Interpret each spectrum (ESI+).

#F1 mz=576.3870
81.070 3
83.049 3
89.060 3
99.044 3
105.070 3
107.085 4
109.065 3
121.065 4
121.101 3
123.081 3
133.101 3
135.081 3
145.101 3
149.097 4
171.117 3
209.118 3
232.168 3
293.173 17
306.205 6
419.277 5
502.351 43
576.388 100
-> C31H55NNaO7+; most likely C31H55NO7 as [M+Na]+. No structure assigned. Estimated probability 0.87. RT 7.9 min.
Peak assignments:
- 81.070 C6H9+
- 83.049 C5H7O+
- 99.044 C5H7O2+
- 105.070 C8H9+
- 107.085 C8H11+
- 109.065 C7H9O+
- 121.065 C8H9O+
- 121.101 C9H13+
- 123.081 C8H11O+
- 133.101 C10H13+
- 135.081 C9H11O+
- 145.101 C11H13+
- 149.097 C10H13O+
- 171.117 C13H15+
- 209.118 C12H17O3+
- 232.168 C13H23NNaO+
- 293.173 C15H26NaO4+
- 306.205 C16H29NNaO3+
- 419.277 C23H40NaO5+ (loss of C8H15NO2)
- 502.351 C28H49NNaO5+ (loss of C3H6O2)
- 576.388 C31H55NNaO7+ precursor

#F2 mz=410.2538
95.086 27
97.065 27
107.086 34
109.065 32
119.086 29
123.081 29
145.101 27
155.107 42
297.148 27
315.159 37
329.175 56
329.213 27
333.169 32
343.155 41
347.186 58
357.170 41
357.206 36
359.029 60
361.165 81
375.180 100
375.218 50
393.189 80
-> C22H36NO6+; most likely C22H32O6 as [M+NH4]+. No structure assigned. Estimated probability 0.95. RT 8.0 min.
Peak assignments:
- 95.086 C7H11+
- 97.065 C6H9O+
- 107.086 C8H11+
- 109.065 C7H9O+
- 119.086 C9H11+
- 123.081 C8H11O+
- 145.101 C11H13+
- 155.107 C9H15O2+
- 297.148 C19H21O3+ (loss of C3H15NO3)
- 315.159 C19H23O4+ (loss of C3H13NO2)
- 329.175 C20H25O4+ (loss of C2H11NO2)
- 333.169 C19H25O5+ (loss of C3H11NO)
- 347.186 C20H27O5+ (loss of C2H9NO)
- 357.206 C22H29O4+ (loss of 2 H2O + NH3)

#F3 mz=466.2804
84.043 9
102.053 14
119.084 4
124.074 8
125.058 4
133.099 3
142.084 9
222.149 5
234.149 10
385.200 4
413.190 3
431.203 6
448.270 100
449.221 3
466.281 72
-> The ion is C25H40NO7+. This scan alone may not settle the call. Estimated probability 0.95. RT 7.4 min.
Peak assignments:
- 222.149 C13H20NO2+
- 234.149 C14H20NO2+
- 448.270 C25H38NO6+ (loss of H2O)
- 466.281 C25H40NO7+ precursor

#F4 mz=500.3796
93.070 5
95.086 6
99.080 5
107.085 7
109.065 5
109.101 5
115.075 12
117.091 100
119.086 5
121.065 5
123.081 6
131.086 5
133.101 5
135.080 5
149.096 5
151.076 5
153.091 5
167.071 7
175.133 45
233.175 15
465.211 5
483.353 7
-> [M+NH4]+ of C24H50O9, probably PPG (8), CC(O)COC(C)COC(C)COC(C)COC(C)COC(C)COC(C)COC(C)CO. Likely class: Organooxygen compounds. Estimated probability 0.70. RT 7.6 min.
Peak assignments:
- 93.070 C7H9+
- 95.086 C7H11+
- 99.080 C6H11O+
- 107.085 C8H11+
- 109.065 C7H9O+
- 109.101 C8H13+
- 115.075 C6H11O2+
- 117.091 C6H13O2+
- 119.086 C9H11+
- 121.065 C8H9O+
- 123.081 C8H11O+
- 131.086 C10H11+
- 133.101 C10H13+
- 135.080 C9H11O+
- 149.096 C10H13O+
- 151.076 C9H11O2+
- 153.091 C9H13O2+
- 167.071 C9H11O3+
- 175.133 C9H19O3+
- 233.175 C12H25O4+
- 483.353 C24H51O9+ (loss of NH3)
Structure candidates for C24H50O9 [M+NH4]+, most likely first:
- PPG (8), CC(O)COC(C)COC(C)COC(C)COC(C)COC(C)COC(C)COC(C)CO 70%
- OCCCOCCCOCCCOCCCOCCCOCCCOCCCOCCCO 5%
- CC(O)COC(C)COC(C)COC(C)COCC(C)OCC(C)OCC(C)OCC(C)O 4%
- something else 21%

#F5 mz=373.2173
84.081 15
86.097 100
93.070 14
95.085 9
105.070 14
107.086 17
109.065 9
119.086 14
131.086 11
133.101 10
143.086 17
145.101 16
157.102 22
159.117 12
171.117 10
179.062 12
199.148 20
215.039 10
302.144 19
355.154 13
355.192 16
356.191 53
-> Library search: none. No formula scored well. Losses from the precursor: NH3 to 356.191. Low-mass fragments fit 171.117 C13H15+, 159.117 C12H15+, 157.102 C12H13+, 145.101 C11H13+, 143.086 C11H11+, 133.101 C10H13+, 131.086 C10H11+, 119.086 C9H11+, 109.065 C7H9O+, 107.086 C8H11+, 105.070 C8H9+, 95.085 C7H11+, 93.070 C7H9+, 86.097 C5H12N+, 84.081 C5H10N+. Often a marker: 86.097 (leucine or isoleucine immonium), 84.081 (lysine or pipecolate immonium); isomers are possible. RT 7.3 min.

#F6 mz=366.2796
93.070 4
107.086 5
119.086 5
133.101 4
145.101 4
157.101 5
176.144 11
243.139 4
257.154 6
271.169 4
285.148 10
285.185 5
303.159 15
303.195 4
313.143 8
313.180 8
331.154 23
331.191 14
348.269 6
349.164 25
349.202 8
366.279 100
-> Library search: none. No formula scored well. Losses from the precursor: H2O to 348.269. Low-mass fragments fit 157.101 C12H13+, 145.101 C11H13+, 133.101 C10H13+, 119.086 C9H11+, 107.086 C8H11+, 93.070 C7H9+. RT 7.1 min.

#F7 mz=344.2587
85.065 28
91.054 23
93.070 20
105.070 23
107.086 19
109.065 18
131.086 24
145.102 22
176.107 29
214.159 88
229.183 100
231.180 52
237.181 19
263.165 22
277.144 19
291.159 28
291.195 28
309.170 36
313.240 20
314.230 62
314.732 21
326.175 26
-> C22H34NO2+; most likely C22H33NO2 as [M+H]+. No structure assigned. Estimated probability 0.80. RT 7.1 min.
Peak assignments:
- 85.065 C5H9O+
- 91.054 C7H7+
- 93.070 C7H9+
- 105.070 C8H9+
- 107.086 C8H11+
- 109.065 C7H9O+
- 131.086 C10H11+
- 145.102 C11H13+ (loss of C11H21NO2)
- 176.107 C11H14NO+ (loss of C11H20O)
- 214.159 C15H20N+ (loss of C7H14O2)
- 229.183 C16H23N+•
- 313.240 C21H31NO+•

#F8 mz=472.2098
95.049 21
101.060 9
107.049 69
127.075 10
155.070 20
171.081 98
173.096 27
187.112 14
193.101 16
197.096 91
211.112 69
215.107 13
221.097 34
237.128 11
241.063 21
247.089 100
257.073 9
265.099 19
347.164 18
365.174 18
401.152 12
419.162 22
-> Best ion formula, uncertain: C23H35ClNO7+. Estimated probability 0.65. RT 7.5 min.
Peak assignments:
- 95.049 C6H7O+
- 101.060 C5H9O2+
- 107.049 C7H7O+
- 127.075 C7H11O2+
- 155.070 C8H11O3+
- 171.081 C12H11O+
- 173.096 C12H13O+
- 187.112 C13H15O+
- 193.101 C15H13+
- 197.096 C14H13O+
- 211.112 C15H15O+
- 215.107 C14H15O2+
- 221.097 C16H13O+
- 237.128 C17H17O+
- 241.063 C12H14ClO3+
- 247.089 C15H16ClO+
- 257.073 C16H14ClO+
- 265.099 C15H18ClO2+
- 347.164 C20H26ClNO2+•
- 401.152 C23H26ClO4+ (loss of H9NO3)
- 419.162 C23H28ClO5+ (loss of 2 H2O + NH3)

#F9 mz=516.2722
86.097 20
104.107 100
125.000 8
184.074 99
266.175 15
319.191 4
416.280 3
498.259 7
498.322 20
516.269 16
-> A weak lead: LPC 17:5;O, C25H42NO8P, [M+H]+. Estimated probability 0.74. RT 7.3 min.
Peak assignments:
- 86.097 C5H12N+
- 104.107 C5H14NO+
- 125.000 C2H6O4P+
- 184.074 C5H15NO4P+
- 266.175 C15H24NO3+
- 516.269 C25H43NO8P+ precursor

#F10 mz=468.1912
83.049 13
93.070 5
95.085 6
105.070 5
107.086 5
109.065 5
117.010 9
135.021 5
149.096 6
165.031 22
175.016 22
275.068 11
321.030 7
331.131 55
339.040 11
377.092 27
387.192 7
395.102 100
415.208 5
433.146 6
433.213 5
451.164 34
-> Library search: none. No formula scored well. Losses from the precursor: NH3 to 451.164. Low-mass fragments fit 149.096 C10H13O+, 109.065 C7H9O+, 107.086 C8H11+, 105.070 C8H9+, 95.085 C7H11+, 93.070 C7H9+, 83.049 C5H7O+. RT 8.4 min.

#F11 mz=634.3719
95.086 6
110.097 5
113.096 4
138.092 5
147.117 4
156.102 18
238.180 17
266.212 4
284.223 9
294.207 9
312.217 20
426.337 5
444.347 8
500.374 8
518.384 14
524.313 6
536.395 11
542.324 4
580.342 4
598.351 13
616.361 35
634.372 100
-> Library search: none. Ranked ion formulas (unconfirmed): C36H53NNaO7+ 0.53; C33H57KNO8+ 0.47. Top candidate: [M+Na]+ of C36H53NO7. If C36H53NNaO7+: assigned ions: 616.361 C36H51NNaO6+, 542.324 C33H45NNaO4+, 500.374 C31H50NO4+, 444.347 C28H46NO3+, 426.337 C28H44NO2+, 312.217 C17H30NO4+, 294.207 C17H28NO3+, 284.223 C16H30NO3+, 266.212 C16H28NO2+, 238.180 C14H24NO2+, 156.102 C8H14NO2+, 147.117 C11H15+, 138.092 C8H12NO+, 113.096 C7H13O+, 110.097 C7H12N+, 95.086 C7H11+. Losses from the precursor: H2O to 616.361, 2 H2O to 598.351, 3 H2O to 580.342. RT 8.3 min.

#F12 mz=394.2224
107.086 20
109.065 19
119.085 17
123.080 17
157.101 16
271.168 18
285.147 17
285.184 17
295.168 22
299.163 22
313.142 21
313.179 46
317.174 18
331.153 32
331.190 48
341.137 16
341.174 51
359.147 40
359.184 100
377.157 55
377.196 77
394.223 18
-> C21H32NO6+; most likely C21H28O6 as [M+NH4]+. No structure assigned. RT 7.3 min.

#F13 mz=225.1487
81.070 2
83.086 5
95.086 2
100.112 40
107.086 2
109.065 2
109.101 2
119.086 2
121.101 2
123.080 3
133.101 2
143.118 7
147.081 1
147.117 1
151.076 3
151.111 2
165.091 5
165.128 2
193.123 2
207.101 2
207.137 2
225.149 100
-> C13H21O3+; most likely C13H20O3 as [M+H]+. No structure assigned. RT 8.4 min.

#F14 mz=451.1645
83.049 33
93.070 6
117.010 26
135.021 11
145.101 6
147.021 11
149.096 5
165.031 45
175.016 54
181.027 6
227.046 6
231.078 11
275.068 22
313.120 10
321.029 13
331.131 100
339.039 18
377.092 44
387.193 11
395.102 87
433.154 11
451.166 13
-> Best ion formula, uncertain: C19H33O8P2+. Estimated probability 0.61. RT 8.4 min.
Peak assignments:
- 83.049 C5H7O+
- 93.070 C7H9+
- 135.021 C4H8O3P+
- 145.101 C11H13+
- 147.021 C5H8O3P+
- 149.096 C10H13O+
- 165.031 C5H10O4P+
- 175.016 C6H8O4P+
- 181.027 C5H10O5P+
- 231.078 C10H16O4P+
- 313.120 C15H22O5P+ (loss of C4H11O3P)
- 321.029 C11H15O7P2+ (loss of C8H18O)
- 339.039 C11H17O8P2+ (loss of C8H16)
- 377.092 C15H23O7P2+ (loss of C4H10O)
- 395.102 C15H25O8P2+ (loss of C4H8)
- 433.154 C19H31O7P2+ (loss of H2O)
- 451.166 C19H33O8P2+ precursor

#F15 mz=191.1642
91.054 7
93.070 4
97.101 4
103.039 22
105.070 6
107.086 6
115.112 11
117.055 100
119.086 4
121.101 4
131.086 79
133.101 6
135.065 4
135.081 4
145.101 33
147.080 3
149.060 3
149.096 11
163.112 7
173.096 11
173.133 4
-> Best ion formula, uncertain: C10H23O3+. Some main peaks are unassigned, so the spectrum may be mixed. RT 6.8 min.

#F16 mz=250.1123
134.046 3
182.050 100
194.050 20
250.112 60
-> [M+H]+ of C11H15N5S; best candidate, uncertain: N-(3-methylbut-2-enyl)-2-methylsulfanyl-7H-purin-6-amine, CSc1nc(NCC=C(C)C)c2[nH]cnc2n1. Estimated probability 0.61. RT 7.0 min.
Peak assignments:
- 182.050 C6H8N5S+ (loss of C5H8)
- 194.050 C7H8N5S+ (loss of C4H8)
- 250.112 C11H16N5S+ precursor
Structure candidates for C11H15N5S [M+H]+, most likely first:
- N-(3-methylbut-2-enyl)-2-methylsulfanyl-7H-purin-6-amine, CSc1nc(NCC=C(C)C)c2[nH]cnc2n1 61%
- something else 39%

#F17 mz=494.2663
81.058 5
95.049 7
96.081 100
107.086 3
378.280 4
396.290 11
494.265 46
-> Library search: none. Ranked ion formulas (unconfirmed): C26H41NO6P+ 0.76. Top candidate: [M+H]+ of C26H40NO6P. If C26H41NO6P+: main product ions: 396.290 C26H38NO2+, 96.081 C6H10N+, 95.049 C6H7O+. Losses from the precursor: H3PO4 to 396.290. RT 7.5 min.

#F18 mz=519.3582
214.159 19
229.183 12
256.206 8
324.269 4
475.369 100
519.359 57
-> C33H47N2O3+; most likely C33H46N2O3 as [M+H]+. No structure assigned. Estimated probability 0.73. RT 8.2 min.
Peak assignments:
- 214.159 C15H20N+
- 229.183 C16H23N+•
- 256.206 C18H26N+
- 324.269 C23H34N+ (loss of C10H13NO3)
- 475.369 C32H47N2O+ (loss of CO2)
- 519.359 C33H47N2O3+ precursor

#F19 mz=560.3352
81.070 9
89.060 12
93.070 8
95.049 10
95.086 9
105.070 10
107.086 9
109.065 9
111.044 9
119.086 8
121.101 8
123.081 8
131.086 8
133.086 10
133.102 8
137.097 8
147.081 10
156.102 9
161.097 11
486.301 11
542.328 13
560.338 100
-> Best ion formula, uncertain: C28H51NO8P+. This spectrum alone may not be enough to confirm it. Estimated probability 0.76. RT 7.4 min.
Peak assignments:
- 81.070 C6H9+
- 93.070 C7H9+
- 95.049 C6H7O+
- 95.086 C7H11+
- 105.070 C8H9+
- 107.086 C8H11+
- 109.065 C7H9O+
- 111.044 C6H7O2+
- 119.086 C9H11+
- 121.101 C9H13+
- 123.081 C8H11O+
- 131.086 C10H11+
- 133.102 C10H13+
- 137.097 C9H13O+
- 147.081 C10H11O+
- 156.102 C8H14NO2+
- 161.097 C11H13O+
- 560.338 C28H51NO8P+ precursor

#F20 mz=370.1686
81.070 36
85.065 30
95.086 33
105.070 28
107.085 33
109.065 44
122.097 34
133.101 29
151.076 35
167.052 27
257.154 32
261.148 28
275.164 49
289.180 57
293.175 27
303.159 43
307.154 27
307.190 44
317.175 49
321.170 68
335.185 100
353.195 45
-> C18H28NO5S+; most likely C18H27NO5S as [M+H]+. No structure assigned. This scan alone may not settle the call. Estimated probability 0.70. RT 8.0 min.
Peak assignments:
- 81.070 C6H9+
- 85.065 C5H9O+
- 95.086 C7H11+
- 105.070 C8H9+
- 107.085 C8H11+
- 109.065 C7H9O+
- 122.097 C8H12N+
- 133.101 C10H13+
- 151.076 C9H11O2+
- 167.052 C9H11OS+
- 257.154 C17H21O2+ (loss of CH7NO3S)
- 261.148 C16H21O3+ (loss of C2H7NO2S)
- 275.164 C17H23O3+ (loss of CH5NO2S)
- 289.180 C18H25O3+ (loss of H3NO2S)
- 293.175 C17H25O4+ (loss of CH3NOS)
- 303.159 C18H23O4+ (loss of H5NOS)
- 307.154 C17H23O5+ (loss of CH5NS)
- 307.190 C18H27O4+ (loss of HNOS)
- 321.170 C18H25O5+ (loss of H3NS)

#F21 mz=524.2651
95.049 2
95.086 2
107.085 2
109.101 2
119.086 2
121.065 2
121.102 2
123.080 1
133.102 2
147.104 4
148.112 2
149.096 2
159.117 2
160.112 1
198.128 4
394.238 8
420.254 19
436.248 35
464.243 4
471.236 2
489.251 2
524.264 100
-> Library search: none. Ranked ion formulas (unconfirmed): C30H38NO7+ 0.77. Top candidate: [M+H]+ of C30H37NO7. If C30H38NO7+: peaks explained: 464.243 C28H34NO5+, 436.248 C27H34NO4+, 420.254 C27H34NO3+, 394.238 C25H32NO3+, 198.128 C14H16N+, 160.112 C11H14N+, 159.117 C12H15+, 149.096 C10H13O+, 148.112 C10H14N+, 133.102 C10H13+, 121.102 C9H13+, 121.065 C8H9O+, 119.086 C9H11+, 109.101 C8H13+, 107.085 C8H11+, 95.086 C7H11+, 95.049 C6H7O+. Losses from the precursor: C2H4O2 to 464.243. RT 7.6 min.

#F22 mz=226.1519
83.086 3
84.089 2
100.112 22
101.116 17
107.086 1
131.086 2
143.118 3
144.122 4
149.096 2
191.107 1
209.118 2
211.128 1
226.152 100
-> The ion is C13H21O3+. The selected precursor is its M+1 isotope peak. RT 8.4 min.

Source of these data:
Source given for the study: Ocean Environmental Samples
Acquired on: Q Exactive
Study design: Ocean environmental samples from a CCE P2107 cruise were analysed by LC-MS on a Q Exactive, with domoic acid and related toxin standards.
Sample: setting: ocean, CCE P2107 cruise; method: Q Exactive
Project: 220420 CCEP2107JA EnvMetabOrbi
